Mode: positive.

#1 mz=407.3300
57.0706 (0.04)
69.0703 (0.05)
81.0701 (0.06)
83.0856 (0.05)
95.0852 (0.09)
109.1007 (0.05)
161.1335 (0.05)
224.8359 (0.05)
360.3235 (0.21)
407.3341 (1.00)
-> Small ions: 109.1007 C8H13+, 95.0852 C7H11+, 83.0856 C6H11+, 81.0701 C6H9+, 69.0703 C5H9+. Retention 564 s.

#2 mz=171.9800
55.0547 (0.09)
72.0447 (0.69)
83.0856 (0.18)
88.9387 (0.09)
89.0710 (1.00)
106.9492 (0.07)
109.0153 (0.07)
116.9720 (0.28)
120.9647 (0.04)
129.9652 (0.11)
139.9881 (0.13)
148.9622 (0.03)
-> Unknown. Retention 584 s.

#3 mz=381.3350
57.0703 (0.25) "C4H9+"
69.0705 (0.15) "C5H9+"
71.0858 (0.12) "C5H11+"
81.0701 (0.27) "C6H9+"
83.0856 (0.12) "C6H11+"
95.0855 (0.41) "C7H11+"
97.1013 (0.13) "C7H13+"
109.1009 (0.09) "C8H13+"
121.1013 (0.13) "C9H13+"
123.1169 (0.08) "C9H15+"
129.0483 (0.11)
145.0427 (0.32)
363.3227 (0.13)
381.3352 (1.00) "C24H45O3+ (precursor)"
-> Composition C24H45O3+; not identified further. A better scan would help confirm this. Retention 511 s.

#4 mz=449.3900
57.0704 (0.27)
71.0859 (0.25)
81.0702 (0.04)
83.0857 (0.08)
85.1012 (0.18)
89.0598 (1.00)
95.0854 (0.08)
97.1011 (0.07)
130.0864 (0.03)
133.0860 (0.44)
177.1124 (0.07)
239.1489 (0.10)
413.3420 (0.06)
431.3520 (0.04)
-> Small ions: 133.0860 C6H13O3+, 97.1011 C7H13+, 95.0854 C7H11+, 89.0598 C4H9O2+, 85.1012 C6H13+, 83.0857 C6H11+, 71.0859 C5H11+, 57.0704 C4H9+. Retention 499 s.

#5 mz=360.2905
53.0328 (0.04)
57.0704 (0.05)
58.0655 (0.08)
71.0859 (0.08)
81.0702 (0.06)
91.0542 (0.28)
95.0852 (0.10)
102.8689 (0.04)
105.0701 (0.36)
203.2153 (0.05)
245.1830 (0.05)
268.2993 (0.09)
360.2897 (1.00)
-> Tentative formulas, best first: C23H38NO2+ (score 0.70, explains 77%). If right, neutral C23H37NO2, [M+H]+. Assuming C23H38NO2+: main product ions: 105.0701 C8H9+, 95.0852 C7H11+, 91.0542 C7H7+, 81.0702 C6H9+, 71.0859 C5H11+, 58.0655 C3H8N+, 57.0704 C4H9+. Retention 528 s.

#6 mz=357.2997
57.0703 (0.25) "C4H9+"
67.0546 (0.24) "C5H7+"
69.0701 (0.32) "C5H9+"
72.0810 (1.00)
81.0700 (0.35) "C6H9+"
83.0857 (0.29) "C6H11+"
93.0700 (0.23) "C7H9+"
95.0855 (0.42) "C7H11+"
97.1012 (0.24) "C7H13+"
118.0861 (0.66)
121.1011 (0.55) "C9H13+"
135.1167 (0.36) "C10H15+"
247.2419 (0.43) "C18H31+"
265.2523 (0.25) "C18H33O+ (C3H8O3 lost)"
-> Composition C21H41O4+; not identified further. Class: Glycerolipids. Retention 478 s.

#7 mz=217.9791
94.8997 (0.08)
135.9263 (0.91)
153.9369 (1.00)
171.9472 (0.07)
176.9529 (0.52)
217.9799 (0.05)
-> Likely inorganic or metal-containing ion. Retention 621 s.

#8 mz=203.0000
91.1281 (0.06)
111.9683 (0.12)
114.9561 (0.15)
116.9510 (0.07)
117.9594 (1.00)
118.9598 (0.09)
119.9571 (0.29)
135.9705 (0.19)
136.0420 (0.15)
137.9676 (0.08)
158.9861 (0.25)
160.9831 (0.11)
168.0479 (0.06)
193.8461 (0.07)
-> Likely inorganic or metal-containing ion. Retention 583 s.

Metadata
Species: Mus musculus
Mass spectrometer: Q Exactive
Material: serum
Extract: methanol-water (4:1)
Strain: C57BL/6N
Treatment: sleep deprivation
Method: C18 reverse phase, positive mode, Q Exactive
Project: ONR Primary - plasma
Tags: sleep, GNPS, plasma, metabolomics
